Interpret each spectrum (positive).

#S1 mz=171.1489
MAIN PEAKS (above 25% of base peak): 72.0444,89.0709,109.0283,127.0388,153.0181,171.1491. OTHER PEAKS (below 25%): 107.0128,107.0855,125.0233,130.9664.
Ion C9H19N2O+, likely [M+H]+ of C9H18N2O; structure open. RT = 3.2 min

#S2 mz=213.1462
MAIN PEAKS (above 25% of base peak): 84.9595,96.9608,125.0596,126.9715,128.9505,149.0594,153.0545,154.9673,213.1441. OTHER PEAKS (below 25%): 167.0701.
Best ion formula, uncertain: C10H22NaO3+. This ion alone may not settle the call. Some main peaks are unassigned, so the spectrum may be mixed. RT = 3.2 min

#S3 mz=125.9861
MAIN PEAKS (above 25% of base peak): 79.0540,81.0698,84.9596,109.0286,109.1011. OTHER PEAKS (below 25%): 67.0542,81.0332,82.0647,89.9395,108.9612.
Unknown. RT = 3.2 min

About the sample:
The study covers: Aspergillaceae sp., Meruliaceae sp.
Instrument: Q Exactive Plus
Material: unwetted wood shavings
Extract: 50/50 methanol/water
Data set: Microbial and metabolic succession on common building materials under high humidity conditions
Tags: metabolomics, built environment, wood
Accession: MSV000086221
